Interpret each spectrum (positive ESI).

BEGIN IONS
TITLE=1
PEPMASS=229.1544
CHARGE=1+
58.0659 1 C3H8N+ (loss of C8H13NO3)
60.0814 3 C3H10N+ protonated trimethylamine
70.0658 12 C4H8N+ pyrrolinium (proline/pyrrolidine immonium)
91.0997 1
114.0548 1 C5H8NO2+ (loss of C6H13NO)
124.0753 1 C7H10NO+ (loss of C4H11NO2)
142.0863 13 C7H12NO2+ (loss of C4H9NO)
170.0810 1 C8H12NO3+ (loss of C3H9N)
229.1545 100 C11H21N2O3+ (precursor)
END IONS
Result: [M]+ of C11H21N2O3, probably Tmap, CC(C(=O)N1CCCC1C(=O)[O-])[N+](C)(C)C. RT = 26 s.
Ranked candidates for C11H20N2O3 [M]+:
- Tmap, CC(C(=O)N1CCCC1C(=O)[O-])[N+](C)(C)C, p=71%
- other, p=29%

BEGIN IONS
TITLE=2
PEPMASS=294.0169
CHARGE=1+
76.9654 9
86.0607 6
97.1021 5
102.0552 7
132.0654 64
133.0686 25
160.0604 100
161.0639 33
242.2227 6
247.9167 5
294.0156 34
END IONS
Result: Low-mass fragments fit 86.0607 C4H8NO+. RT = 140 s

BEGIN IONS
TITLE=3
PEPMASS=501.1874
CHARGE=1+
71.0861 8 C5H11+
73.0290 8 C3H5O2+
85.0289 24 C4H5O2+
92.0501 4 C6H6N+
94.0654 5 C6H8N+
95.0131 5 C5H3O2+
108.0449 6 C6H6NO+
113.0235 13 C5H5O3+
120.0445 45 C7H6NO+
131.0339 10 C5H7O4+
141.0184 17 C6H5O4+
148.0390 9 C8H6NO2+
159.0287 6 C6H7O5+
160.1122 11 C11H14N+
162.1281 5 C11H16N+
178.1228 9 C11H16NO+
188.1079 4 C12H14NO+
190.1226 14 C12H16NO+
200.1075 5 C13H14NO+
204.1019 100 C12H14NO2+
206.1170 5 C12H16NO2+
218.1176 19 C13H16NO2+
227.0812 23 C13H11N2O2+
232.0964 28 C13H14NO3+
325.1544 86 C19H21N2O3+ (loss of C6H8O6)
501.1856 6 C25H29N2O9+ (precursor)
END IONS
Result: Likely formula C25H28N2O9 ([M+H]+, ion C25H29N2O9+). RT = 212 s.
Ranked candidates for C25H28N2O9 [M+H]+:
- CCCCC1C(=O)N(c2ccccc2)N(c2ccc(OC3OC(C(=O)O)C(O)C(O)C3O)cc2)C1=O, p=8%
- CCCCC1(OC2OC(C(=O)O)C(O)C(O)C2O)C(=O)N(c2ccccc2)N(c2ccccc2)C1=O, p=8%
- other, p=84%

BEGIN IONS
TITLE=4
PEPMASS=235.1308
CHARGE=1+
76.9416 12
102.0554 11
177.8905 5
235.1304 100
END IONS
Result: Ion formula C12H20NaO3+; adduct and structure open. Another ion of the same compound would help confirm this. RT = 219 s

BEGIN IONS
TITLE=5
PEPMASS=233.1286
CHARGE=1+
69.0706 7 C5H9+ (loss of C8H8N2O2)
71.0861 10 C5H11+ (loss of C8H6N2O2)
76.9475 7
84.9599 5
107.0609 10 C6H7N2+ (loss of C7H10O2)
109.9879 5
132.0449 15 C8H6NO+ (loss of C5H11NO)
135.0556 17 C7H7N2O+ (loss of C6H10O)
160.1122 14 C11H14N+ (loss of C2H3NO2)
177.0658 23 C9H9N2O2+ (loss of C4H8)
187.1225 6 C12H15N2+ (loss of CH2O2)
188.1067 9 C12H14NO+ (loss of CH3NO)
233.1286 100 C13H17N2O2+ (precursor)
END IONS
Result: [M+H]+ of C13H16N2O2, probably Mofebutazone, CCCCC1C(=O)NN(c2ccccc2)C1=O. Class: Benzene and substituted derivatives. RT = 225 s.
Ranked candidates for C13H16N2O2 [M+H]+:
- Mofebutazone, CCCCC1C(=O)NN(c2ccccc2)C1=O, p=76%
- other, p=24%

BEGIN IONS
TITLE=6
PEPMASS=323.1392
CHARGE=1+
83.0497 23 C5H7O+
92.0500 3 C6H6N+
94.0655 7 C6H8N+
106.0654 8 C7H8N+
111.0444 4 C6H7O2+
118.0653 5 C8H8N+
120.0445 9 C7H6NO+
132.0444 3 C8H6NO+ (loss of C11H13NO2)
134.0598 4 C8H8NO+ (loss of C11H11NO2)
144.0443 15 C9H6NO+ (loss of C10H13NO2)
146.0600 6 C9H8NO+ (loss of C10H11NO2)
146.0963 4 C10H12N+ (loss of C9H7NO3)
155.0337 5
158.0963 10 C11H12N+ (loss of C8H7NO3)
160.0391 10 C9H6NO2+ (loss of C10H13NO)
160.0755 5 C10H10NO+ (loss of C9H9NO2)
174.0912 32 C11H12NO+ (loss of C8H7NO2)
176.1069 4 C11H14NO+ (loss of C8H5NO2)
186.0913 3 C12H12NO+ (loss of C7H7NO2)
188.0702 7 C11H10NO2+ (loss of C8H9NO)
190.0495 3 C10H8NO3+ (loss of C9H11N)
202.0861 23 C12H12NO2+ (loss of C7H7NO)
211.0864 24 C13H11N2O+ (loss of C6H8O2)
219.0915 7 C15H11N2+ (loss of C4H8O3)
221.1070 4 C15H13N2+ (loss of C4H6O3)
237.1019 3 C15H13N2O+ (loss of C4H6O2)
247.0863 9 C16H11N2O+ (loss of C3H8O2)
253.0969 20 C15H13N2O2+ (loss of C4H6O)
265.0969 61 C16H13N2O2+ (loss of C3H6O)
323.1386 100 C19H19N2O3+ (precursor)
END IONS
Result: [M+H]+ of C19H18N2O3; best candidate, uncertain: Kebuzone, CC(=O)CCC1C(=O)N(c2ccccc2)N(c2ccccc2)C1=O. RT = 244 s.
Ranked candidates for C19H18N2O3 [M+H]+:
- Kebuzone, CC(=O)CCC1C(=O)N(c2ccccc2)N(c2ccccc2)C1=O, p=53%
- 4-(3,5-dioxo-1,2-diphenylpyrazolidin-4-yl)butanal, O=CCCCC1C(=O)N(c2ccccc2)N(c2ccccc2)C1=O, p=13%
- 4-butanoyl-5-hydroxy-1,2-diphenylpyrazol-3-one, CCCC(=O)c1c(O)n(-c2ccccc2)n(-c2ccccc2)c1=O, p=4%
- other, p=30%

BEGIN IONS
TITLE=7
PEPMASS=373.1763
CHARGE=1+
57.0705 11 C4H9+
76.9523 12
77.0428 6
80.0500 14 C5H6N+
85.0654 12 C5H9O+
108.0447 28 C6H6NO+
140.0706 100 C7H10NO2+
201.1022 13 C12H13N2O+ (loss of C8H12O4)
307.8030 17
323.1388 10 C19H19N2O3+ (loss of CH6O2)
341.1505 18 C19H21N2O4+ (loss of CH4O)
355.2609 14
373.1763 16 C20H25N2O5+ (precursor)
END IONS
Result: Best ion formula, uncertain: C20H25N2O5+. RT = 248 s

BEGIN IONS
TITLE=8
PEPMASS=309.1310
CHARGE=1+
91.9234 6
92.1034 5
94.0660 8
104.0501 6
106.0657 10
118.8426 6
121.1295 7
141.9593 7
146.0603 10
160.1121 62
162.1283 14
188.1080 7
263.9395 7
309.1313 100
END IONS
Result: Low-mass fragments fit 162.1283 C11H16N+, 160.1121 C11H14N+, 106.0657 C7H8N+, 104.0501 C7H6N+. RT = 256 s

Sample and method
Sample origin: Homo sapiens
Instrument: Q Exactive
Material: blood plasma
Treatment: anti-inflammatory diet
Time: visit T2
Clinical group: rheumatoid arthritis
Extract: methanol-water (1:1)
Method: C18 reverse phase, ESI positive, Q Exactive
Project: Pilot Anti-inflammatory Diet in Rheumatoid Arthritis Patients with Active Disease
Keywords: rheumatoid arthritis, diet
Repository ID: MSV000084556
